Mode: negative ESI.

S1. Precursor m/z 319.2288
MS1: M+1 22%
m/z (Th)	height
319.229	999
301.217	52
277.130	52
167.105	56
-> C20H31O3-; most likely C20H32O3 as [M-H]-. No structure assigned. It comes off at 7.3 min.

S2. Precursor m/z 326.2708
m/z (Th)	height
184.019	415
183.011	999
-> Ion formula probably C19H36NO3-. This scan alone may not settle the call. The spectrum may be mixed. It comes off at 7.3 min.

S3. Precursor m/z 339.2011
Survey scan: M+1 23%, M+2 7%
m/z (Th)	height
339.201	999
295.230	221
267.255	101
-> Ion formula probably C19H31O3S-. This scan alone may not settle the call. It comes off at 7.3 min.

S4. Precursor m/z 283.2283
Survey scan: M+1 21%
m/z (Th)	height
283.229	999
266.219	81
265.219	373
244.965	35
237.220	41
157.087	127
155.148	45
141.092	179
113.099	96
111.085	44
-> The ion is C17H31O3-. This scan alone may not settle the call. It comes off at 7.3 min.

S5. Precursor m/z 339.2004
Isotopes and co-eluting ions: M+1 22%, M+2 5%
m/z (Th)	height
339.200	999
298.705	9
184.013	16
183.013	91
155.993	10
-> Ion formula probably C19H31O3S-. It comes off at 7.4 min.
Candidates for C19H32O3S [M-H]-, with the chance of each: 4-tridecan-3-ylbenzenesulfonic acid, CCCCCCCCCCC(CC)c1ccc(S(=O)(=O)O)cc1, p=9%; 4-(5-methyldodecan-3-yl)benzenesulfonic acid, CCCCCCCC(C)CC(CC)c1ccc(S(=O)(=O)O)cc1, p=4%; 4-tridecylbenzenesulfonic acid, CCCCCCCCCCCCCc1ccc(S(=O)(=O)O)cc1, p=3%; not listed, p=84%
Assigned peaks: m/z 339.200 precursor; m/z 183.013 C8H7O3S-

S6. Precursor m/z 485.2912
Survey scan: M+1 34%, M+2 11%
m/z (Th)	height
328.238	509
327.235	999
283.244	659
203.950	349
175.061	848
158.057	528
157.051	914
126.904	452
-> Ion formula probably C29H41O6-. It comes off at 7.5 min.

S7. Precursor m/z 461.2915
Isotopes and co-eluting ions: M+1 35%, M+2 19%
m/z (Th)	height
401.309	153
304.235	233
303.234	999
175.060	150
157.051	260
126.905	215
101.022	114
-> Ion formula probably C27H41O6-. This scan alone may not settle the call. It comes off at 7.5 min.
Assigned peaks: m/z 303.234 C20H31O2-; m/z 157.051 C7H9O4-

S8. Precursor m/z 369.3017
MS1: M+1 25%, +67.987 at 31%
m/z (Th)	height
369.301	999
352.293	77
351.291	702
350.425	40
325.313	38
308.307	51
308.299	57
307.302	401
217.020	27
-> [M-H]- of C22H42O4; a weak lead is Docosanedioate, O=C(O)CCCCCCCCCCCCCCCCCCCCC(=O)O or something close to it. It comes off at 7.5 min.
Candidates for C22H42O4 [M-H]-, with the chance of each: Docosanedioate, O=C(O)CCCCCCCCCCCCCCCCCCCCC(=O)O, p=64%; 9,12-dimethylicosanedioic acid, CC(CCCCCCCC(=O)O)CCC(C)CCCCCCCC(=O)O, p=4%; not listed, p=32%
Assigned peaks: m/z 369.301 precursor; m/z 351.291 C22H39O3-

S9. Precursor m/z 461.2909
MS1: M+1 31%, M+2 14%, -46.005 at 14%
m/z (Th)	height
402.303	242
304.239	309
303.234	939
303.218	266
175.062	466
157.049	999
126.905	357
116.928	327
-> Ion formula probably C27H41O6-. This scan alone may not settle the call. It comes off at 7.5 min.

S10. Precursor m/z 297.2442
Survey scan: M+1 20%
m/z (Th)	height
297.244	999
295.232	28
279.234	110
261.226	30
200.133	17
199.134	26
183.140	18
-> The ion is C18H33O3-. This scan alone may not settle the call. It comes off at 7.6 min.
Assigned peaks: m/z 297.244 precursor; m/z 279.234 C18H31O2-; m/z 199.134 C11H19O3-

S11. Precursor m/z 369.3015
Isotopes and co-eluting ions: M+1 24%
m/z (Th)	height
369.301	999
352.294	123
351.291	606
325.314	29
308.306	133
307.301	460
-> Likely Docosanedioate, O=C(O)CCCCCCCCCCCCCCCCCCCCC(=O)O or a close isomer (C22H42O4, [M-H]-). It comes off at 7.6 min.
Candidates for C22H42O4 [M-H]-, with the chance of each: Docosanedioate, O=C(O)CCCCCCCCCCCCCCCCCCCCC(=O)O, p=73%; not listed, p=27%
Assigned peaks: m/z 369.301 precursor; m/z 351.291 C22H39O3-; m/z 307.301 C21H39O-

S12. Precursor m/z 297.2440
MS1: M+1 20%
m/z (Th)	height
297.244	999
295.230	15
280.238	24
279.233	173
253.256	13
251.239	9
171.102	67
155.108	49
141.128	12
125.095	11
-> The ion is C18H33O3-. This scan alone may not settle the call. It comes off at 7.6 min.
Assigned peaks: m/z 297.244 precursor; m/z 279.233 C18H31O2-; m/z 251.239 C17H31O-; m/z 171.102 C9H15O3-; m/z 155.108 C9H15O2-; m/z 141.128 C9H17O-

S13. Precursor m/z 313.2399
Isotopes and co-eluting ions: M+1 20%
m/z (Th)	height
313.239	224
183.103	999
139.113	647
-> The ion is C18H33O4-. This scan alone may not settle the call. It comes off at 7.7 min.
Assigned peaks: m/z 313.239 precursor; m/z 183.103 C10H15O3-; m/z 139.113 C9H15O-

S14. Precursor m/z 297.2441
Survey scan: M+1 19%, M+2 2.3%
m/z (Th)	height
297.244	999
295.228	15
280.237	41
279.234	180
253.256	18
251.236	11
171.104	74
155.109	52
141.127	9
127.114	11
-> The ion is C18H33O3-. This scan alone may not settle the call. It comes off at 7.7 min.
Assigned peaks: m/z 297.244 precursor; m/z 279.234 C18H31O2-; m/z 171.104 C9H15O3-; m/z 155.109 C9H15O2-; m/z 127.114 C8H15O-

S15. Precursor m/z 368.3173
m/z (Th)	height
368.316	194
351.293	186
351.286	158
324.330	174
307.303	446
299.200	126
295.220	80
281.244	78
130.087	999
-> The ion is C22H42NO3-. This scan alone may not settle the call. It comes off at 7.7 min.

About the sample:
Organism or sample type: Asparagopsis taxiformis
Acquired on: Bruker timsTOF
Preparation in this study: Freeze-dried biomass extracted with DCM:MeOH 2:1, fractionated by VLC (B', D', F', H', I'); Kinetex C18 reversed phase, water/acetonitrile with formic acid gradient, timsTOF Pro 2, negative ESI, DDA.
Material: gametophyte thalli
Sampling year: 2022
Time: Spring
Sample: site: Shikmona; fractiontype: H'
Dataset: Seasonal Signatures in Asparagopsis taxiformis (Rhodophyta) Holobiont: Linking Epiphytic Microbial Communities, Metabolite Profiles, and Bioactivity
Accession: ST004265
